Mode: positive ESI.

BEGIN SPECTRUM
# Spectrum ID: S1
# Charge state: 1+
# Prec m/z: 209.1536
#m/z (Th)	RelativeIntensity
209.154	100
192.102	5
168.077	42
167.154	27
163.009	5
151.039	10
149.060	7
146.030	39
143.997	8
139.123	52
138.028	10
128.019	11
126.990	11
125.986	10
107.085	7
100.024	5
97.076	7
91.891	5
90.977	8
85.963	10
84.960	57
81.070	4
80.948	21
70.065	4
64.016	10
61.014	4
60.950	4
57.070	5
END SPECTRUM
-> Best ion formula, uncertain: C13H21O2+. This spectrum alone may not be enough to confirm it. Much of the strong signal is not assigned to this ion. Retention time: 4.9 min.

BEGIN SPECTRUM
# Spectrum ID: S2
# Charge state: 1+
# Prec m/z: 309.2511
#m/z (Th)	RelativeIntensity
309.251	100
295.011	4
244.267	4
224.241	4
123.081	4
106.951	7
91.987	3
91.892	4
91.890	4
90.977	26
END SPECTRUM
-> Best ion formula, uncertain: C16H34N2NaO2+. This ion alone may not settle the call. Retention time: 5.0 min.

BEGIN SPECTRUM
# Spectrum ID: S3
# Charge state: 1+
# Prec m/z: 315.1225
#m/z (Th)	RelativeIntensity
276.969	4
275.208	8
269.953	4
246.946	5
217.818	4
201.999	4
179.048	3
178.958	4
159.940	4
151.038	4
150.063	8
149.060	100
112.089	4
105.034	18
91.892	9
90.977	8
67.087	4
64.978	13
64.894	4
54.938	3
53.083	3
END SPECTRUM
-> Ion C18H19O5+, likely [M+H]+ of C18H18O5; structure open. This scan alone may not settle the call. Retention time: 5.0 min.
Peak assignments: m/z 105.034 C7H5O+; m/z 149.060 C9H9O2+
Possible structures for C18H18O5 [M+H]+ (probability): Diethylene glycol dibenzoate, O=C(OCCOCCOC(=O)c1ccccc1)c1ccccc1 0.26; something else 0.74

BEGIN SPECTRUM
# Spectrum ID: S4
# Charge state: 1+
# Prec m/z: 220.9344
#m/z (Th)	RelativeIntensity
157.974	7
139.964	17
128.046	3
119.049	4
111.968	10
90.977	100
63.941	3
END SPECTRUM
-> Likely inorganic or metal-containing ion. Retention time: 5.1 min.

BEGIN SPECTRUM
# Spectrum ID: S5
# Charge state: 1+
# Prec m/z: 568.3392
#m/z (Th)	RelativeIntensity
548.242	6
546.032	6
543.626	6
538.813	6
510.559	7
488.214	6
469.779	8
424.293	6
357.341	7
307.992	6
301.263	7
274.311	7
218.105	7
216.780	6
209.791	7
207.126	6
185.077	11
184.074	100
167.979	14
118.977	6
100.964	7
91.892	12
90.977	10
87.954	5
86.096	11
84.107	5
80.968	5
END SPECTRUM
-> A weak lead: LPC 22:6, C30H50NO7P, [M+H]+. Retention time: 5.1 min.
Peak assignments: m/z 86.096 C5H12N+; m/z 184.074 C5H15NO4P+

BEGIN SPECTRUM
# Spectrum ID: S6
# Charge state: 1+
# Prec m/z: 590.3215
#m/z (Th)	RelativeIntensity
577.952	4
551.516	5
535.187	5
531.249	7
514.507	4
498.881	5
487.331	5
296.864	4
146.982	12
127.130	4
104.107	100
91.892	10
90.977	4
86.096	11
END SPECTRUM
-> A weak lead: LPC 22:6, C30H50NO7P, [M+Na]+. Retention time: 5.1 min.
Peak assignments: m/z 86.096 C5H12N+; m/z 104.107 C5H14NO+; m/z 146.982 C2H5NaO4P+; m/z 487.331 C28H49NaO3P+; m/z 531.249 C27H41NaO7P+ loss of C3H9N

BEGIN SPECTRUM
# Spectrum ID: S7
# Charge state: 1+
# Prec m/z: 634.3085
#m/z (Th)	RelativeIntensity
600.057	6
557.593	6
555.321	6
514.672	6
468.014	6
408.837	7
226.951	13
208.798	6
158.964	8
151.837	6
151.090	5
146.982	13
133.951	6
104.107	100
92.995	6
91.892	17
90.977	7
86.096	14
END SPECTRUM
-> Small ions: 104.107 C5H14NO+, 86.096 C5H12N+. Often a marker: 104.107 (choline); isomers are possible. No formula scored well. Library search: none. Retention time: 5.1 min.

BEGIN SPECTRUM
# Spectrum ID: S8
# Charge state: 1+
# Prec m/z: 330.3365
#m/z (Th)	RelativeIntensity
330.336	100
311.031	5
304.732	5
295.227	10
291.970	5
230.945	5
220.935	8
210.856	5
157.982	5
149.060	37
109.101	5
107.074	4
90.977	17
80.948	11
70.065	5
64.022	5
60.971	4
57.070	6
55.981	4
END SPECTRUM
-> Best ion formula, uncertain: C20H44NO2+. Retention time: 5.2 min.

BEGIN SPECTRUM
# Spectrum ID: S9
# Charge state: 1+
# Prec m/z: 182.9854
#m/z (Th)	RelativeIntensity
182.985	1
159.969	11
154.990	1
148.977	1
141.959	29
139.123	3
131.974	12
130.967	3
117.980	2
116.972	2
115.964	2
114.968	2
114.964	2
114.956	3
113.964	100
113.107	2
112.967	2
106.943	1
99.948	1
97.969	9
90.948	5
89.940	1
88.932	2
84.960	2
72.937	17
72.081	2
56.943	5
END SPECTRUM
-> Likely inorganic or metal-containing ion. Retention time: 5.2 min.

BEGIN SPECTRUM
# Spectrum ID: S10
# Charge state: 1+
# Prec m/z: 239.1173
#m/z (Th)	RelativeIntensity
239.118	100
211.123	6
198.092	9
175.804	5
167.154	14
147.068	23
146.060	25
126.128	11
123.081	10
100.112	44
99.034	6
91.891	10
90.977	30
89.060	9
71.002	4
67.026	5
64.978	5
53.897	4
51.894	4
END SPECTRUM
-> Composition C15H15N2O+; not identified further. May be an in-source fragment. Retention time: 5.2 min.

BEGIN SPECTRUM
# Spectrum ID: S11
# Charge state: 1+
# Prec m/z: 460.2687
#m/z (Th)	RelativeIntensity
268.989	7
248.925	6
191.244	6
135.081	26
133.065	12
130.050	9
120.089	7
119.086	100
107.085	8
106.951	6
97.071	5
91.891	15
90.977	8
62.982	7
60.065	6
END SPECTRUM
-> Small ions: 135.081 C9H11O+, 130.050 C5H8NO3+, 119.086 C9H11+, 107.085 C8H11+. Tentative formulas, best first: C26H38NO6+, score 0.48. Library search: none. Retention time: 5.2 min.

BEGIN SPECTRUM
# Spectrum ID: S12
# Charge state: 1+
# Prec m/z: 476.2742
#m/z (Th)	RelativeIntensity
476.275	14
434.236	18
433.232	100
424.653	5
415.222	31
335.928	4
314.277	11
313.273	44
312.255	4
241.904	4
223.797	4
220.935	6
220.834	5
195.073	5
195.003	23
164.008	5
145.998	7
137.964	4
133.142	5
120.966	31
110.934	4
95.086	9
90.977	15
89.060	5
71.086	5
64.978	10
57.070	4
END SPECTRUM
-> A weak lead: LPE 16:0, C21H44NO7P, [M+Na]+. Retention time: 5.3 min.
Peak assignments: m/z 57.070 C4H9+; m/z 71.086 C5H11+; m/z 89.060 C4H9O2+; m/z 95.086 C7H11+; m/z 145.998 C2H6NNaO3P+; m/z 164.008 C2H8NNaO4P+; m/z 195.003 C3H9NaO6P+; m/z 312.255 C18H34NO3+; m/z 313.273 C19H37O3+; m/z 415.222 C19H37NaO6P+ loss of C2H7NO; m/z 433.232 C19H39NaO7P+ loss of C2H5N; m/z 476.275 C21H44NNaO7P+ (precursor)

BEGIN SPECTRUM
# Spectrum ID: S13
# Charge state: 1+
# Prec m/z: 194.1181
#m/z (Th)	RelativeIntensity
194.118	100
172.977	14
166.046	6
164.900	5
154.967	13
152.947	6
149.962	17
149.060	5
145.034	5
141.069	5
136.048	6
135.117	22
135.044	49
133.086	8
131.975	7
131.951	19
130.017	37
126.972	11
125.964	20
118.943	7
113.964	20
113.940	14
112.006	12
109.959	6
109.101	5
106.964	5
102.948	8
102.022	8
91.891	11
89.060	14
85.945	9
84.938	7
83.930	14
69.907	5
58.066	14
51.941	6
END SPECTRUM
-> Composition C11H16NO2+; not identified further. This scan alone may not settle the call. Retention time: 5.3 min.

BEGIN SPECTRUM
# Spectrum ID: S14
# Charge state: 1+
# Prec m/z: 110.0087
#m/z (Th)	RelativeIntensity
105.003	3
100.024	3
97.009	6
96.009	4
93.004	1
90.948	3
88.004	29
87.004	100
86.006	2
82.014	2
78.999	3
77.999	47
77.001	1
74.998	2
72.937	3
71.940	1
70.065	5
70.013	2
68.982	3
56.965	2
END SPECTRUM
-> Likely magnesium adduct ion: MgC3H4NO2+. Retention time: 5.3 min.

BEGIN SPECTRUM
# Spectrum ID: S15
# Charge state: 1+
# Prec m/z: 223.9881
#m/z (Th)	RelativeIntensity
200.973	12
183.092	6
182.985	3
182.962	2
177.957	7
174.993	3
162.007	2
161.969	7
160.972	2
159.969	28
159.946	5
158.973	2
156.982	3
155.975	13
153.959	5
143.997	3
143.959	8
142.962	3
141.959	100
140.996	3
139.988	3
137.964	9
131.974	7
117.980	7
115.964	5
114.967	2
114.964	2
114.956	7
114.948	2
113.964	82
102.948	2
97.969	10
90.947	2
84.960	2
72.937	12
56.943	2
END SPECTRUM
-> Likely inorganic or metal-containing ion. Retention time: 5.3 min.

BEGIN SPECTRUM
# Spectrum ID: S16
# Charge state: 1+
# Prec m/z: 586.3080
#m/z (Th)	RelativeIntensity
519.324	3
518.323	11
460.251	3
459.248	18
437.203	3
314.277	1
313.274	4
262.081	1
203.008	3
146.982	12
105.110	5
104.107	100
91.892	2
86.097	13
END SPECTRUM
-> Small ions: 104.107 C5H14NO+, 86.097 C5H12N+. Often a marker: 104.107 (choline); isomers are possible. No formula scored well. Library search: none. Retention time: 5.3 min.

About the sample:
Species: Mus sp.
Mass spectrometer: Q Exactive
Material: small intestine lumen contents
Study: Mice GI lumen contents
Accession: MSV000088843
